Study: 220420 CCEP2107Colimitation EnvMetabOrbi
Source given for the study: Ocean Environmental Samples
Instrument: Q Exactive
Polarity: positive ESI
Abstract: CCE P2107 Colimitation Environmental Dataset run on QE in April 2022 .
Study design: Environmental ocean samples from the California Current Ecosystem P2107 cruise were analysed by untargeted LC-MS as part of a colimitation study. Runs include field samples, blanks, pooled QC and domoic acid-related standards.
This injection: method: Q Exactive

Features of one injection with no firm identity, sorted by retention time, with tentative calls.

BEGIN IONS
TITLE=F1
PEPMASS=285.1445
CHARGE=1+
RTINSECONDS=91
105.037 27
123.048 27
138.055 18 C7H8NO2+ (C6H13NO3 lost)
197.092 185 C9H13N2O3+ (C4H8O2 lost)
208.097 20 C11H14NO3+ (C2H7NO2 lost)
222.076 23 C11H12NO4+ (C2H9NO lost)
223.108 16 C11H15N2O3+ (C2H6O2 lost)
225.086 17 C10H13N2O4+ (C3H8O lost)
225.125 18
226.131 48 C11H18N2O3+•
239.103 38 C11H15N2O4+ (C2H6O lost)
240.087 19 C11H14NO5+ (C2H7N lost)
241.082 105 C10H13N2O5+ (C3H8 lost)
250.072 17
250.107 18 C13H16NO4+ (H2O + NH3 lost)
262.140 18
267.102 35
267.134 41 C13H19N2O4+ (H2O lost)
268.082 29
268.116 34
270.121 70 C12H18N2O5+•
285.145 999 C13H21N2O5+ (precursor)
END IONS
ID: Ion C13H21N2O5+, likely [M+H]+ of C13H20N2O5; structure open. This scan alone may not settle the call.
Structure candidates for C13H20N2O5 [M+H]+, most likely first: Palythene, CC=CNC1=C(OC)C(=NCC(=O)O)CC(O)(CO)C1, p=19%; other, p=81%

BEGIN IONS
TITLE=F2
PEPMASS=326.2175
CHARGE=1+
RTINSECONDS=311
89.060 89 C4H9O2+
115.075 69 C6H11O2+
117.055 999 C5H9O3+
117.091 50 C6H13O2+
127.075 347 C7H11O2+ (C7H21NO5 lost)
131.070 132 C6H11O3+ (C8H21NO4 lost)
133.086 53 C6H13O3+ (C8H19NO4 lost)
195.123 46 C8H19O5+ (C6H13NO2 lost)
203.107 32
217.123 41
231.102 33
245.117 80
249.112 33
263.128 89
273.113 56
277.166 52 C13H25O6+ (CH7NO lost)
291.123 149
291.159 37
294.134 29
308.152 33
309.134 201
309.196 50
END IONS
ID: Tentative composition C14H32NO7+.

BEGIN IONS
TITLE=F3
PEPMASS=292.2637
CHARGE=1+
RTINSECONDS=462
81.070 175 C6H9+
84.081 352 C5H10N+
93.070 179 C7H9+ (C12H25NO lost)
95.086 229 C7H11+ (C12H23NO lost)
105.070 145 C8H9+ (C11H25NO lost)
107.086 231 C8H11+ (C11H23NO lost)
109.101 103 C8H13+ (C11H21NO lost)
119.086 224 C9H11+ (C10H23NO lost)
121.101 157 C9H13+ (C10H21NO lost)
124.112 89 C8H14N+ (C11H20O lost)
133.101 217 C10H13+ (C9H21NO lost)
145.101 151 C11H13+ (C8H21NO lost)
147.117 109 C11H15+ (C8H19NO lost)
159.117 102 C12H15+ (C7H19NO lost)
161.133 91 C12H17+ (C7H17NO lost)
173.133 87
179.107 143
187.148 88
260.238 161 C18H30N+ (CH4O lost)
261.089 162
275.104 85
292.264 999 C19H34NO+ (precursor)
END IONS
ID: Tentative composition C19H34NO+.
Structure candidates for C19H33NO [M+H]+, most likely first: CC12CC(O)C3C(CCC4CCCCC43C)C1CCC2N, p=23%; CC12CCC3C(CCC4CC(O)CCC43C)C1CCC2N, p=4%; CC12CCC3C(CCC4CC(N)CCC43C)C1CCC2O, p=3%; other, p=70%

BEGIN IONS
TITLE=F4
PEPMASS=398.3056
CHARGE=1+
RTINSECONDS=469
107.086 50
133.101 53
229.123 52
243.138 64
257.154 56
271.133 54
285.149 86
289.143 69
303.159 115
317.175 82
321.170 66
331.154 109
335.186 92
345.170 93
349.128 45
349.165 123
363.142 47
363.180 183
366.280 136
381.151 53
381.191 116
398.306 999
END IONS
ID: Losses from the precursor: CH4O to 366.280. Small ions: 133.101 C10H13+, 107.086 C8H11+. No formula scored well. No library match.

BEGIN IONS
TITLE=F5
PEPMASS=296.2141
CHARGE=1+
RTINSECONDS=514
79.054 70 C6H7+
81.070 184 C6H9+
84.081 209 C5H10N+
93.070 166 C7H9+
95.086 227 C7H11+
105.070 125 C8H9+ (C10H22ClN lost)
107.086 236 C8H11+ (C10H20ClN lost)
109.101 99 C8H13+ (C10H18ClN lost)
119.086 175 C9H11+ (C9H20ClN lost)
121.101 167 C9H13+ (C9H18ClN lost)
124.112 81 C8H14N+ (C10H17Cl lost)
133.101 85 C10H13+ (C8H18ClN lost)
135.117 71 C10H15+ (C8H16ClN lost)
145.101 111 C11H13+ (C7H18ClN lost)
147.117 80 C11H15+ (C7H16ClN lost)
187.148 102
219.138 87
233.154 73
247.133 113
260.237 999 C18H30N+ (HCl lost)
279.159 117
296.214 89 C18H31ClN+ (precursor)
END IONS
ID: Tentative composition C18H31ClN+.
Structure candidates for C18H30ClN [M+H]+, most likely first: CCCC=C(C)C(=CC(C)=C(C)Cl)N=C(C)CCCC, p=10%; other, p=90%

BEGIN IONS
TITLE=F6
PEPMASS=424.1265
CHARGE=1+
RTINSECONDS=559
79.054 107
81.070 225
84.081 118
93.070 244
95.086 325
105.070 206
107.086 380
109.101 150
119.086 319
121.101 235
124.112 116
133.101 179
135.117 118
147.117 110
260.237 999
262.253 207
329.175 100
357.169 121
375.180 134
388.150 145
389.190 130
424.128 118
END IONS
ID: Losses from the precursor: HCl to 388.150. Small ions: 147.117 C11H15+, 135.117 C10H15+, 133.101 C10H13+, 124.112 C8H14N+, 121.101 C9H13+, 119.086 C9H11+, 109.101 C8H13+, 107.086 C8H11+, 105.070 C8H9+, 95.086 C7H11+, 93.070 C7H9+, 84.081 C5H10N+, 81.070 C6H9+, 79.054 C6H7+. No formula scored well. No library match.

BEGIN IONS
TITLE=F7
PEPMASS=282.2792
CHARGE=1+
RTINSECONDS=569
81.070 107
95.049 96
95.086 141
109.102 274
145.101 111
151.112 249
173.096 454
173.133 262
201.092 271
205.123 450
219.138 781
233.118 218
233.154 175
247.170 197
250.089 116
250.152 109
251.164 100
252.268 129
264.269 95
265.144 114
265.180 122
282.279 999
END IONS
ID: The ion is C18H36NO+. Another ion of the same compound would help confirm this. Some main peaks are unassigned, so the spectrum may be mixed.

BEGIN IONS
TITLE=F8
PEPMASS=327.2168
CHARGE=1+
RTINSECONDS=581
81.070 244 C6H9+
83.086 264 C6H11+
95.086 352 C7H11+
98.984 245
107.086 389 C8H11+
109.065 281 C7H9O+
109.101 243 C8H13+
115.039 455 C5H7O3+
119.086 437 C9H11+
121.101 380 C9H13+
133.101 430 C10H13+ (C8H18O5 lost)
137.096 257 C9H13O+ (C9H18O4 lost)
147.117 263 C11H15+ (C7H16O5 lost)
149.096 475 C10H13O+ (C8H18O4 lost)
161.096 362 C11H13O+ (C7H18O4 lost)
175.112 356 C12H15O+ (C6H16O4 lost)
193.122 294 C12H17O2+ (C6H14O3 lost)
227.105 418
249.185 433 C16H25O2+ (C2H6O3 lost)
263.202 359 C17H27O2+ (CH2O2 + H2O lost)
267.138 267
281.212 999 C17H29O3+ (CH2O2 lost)
END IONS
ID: Tentative composition C18H31O5+.
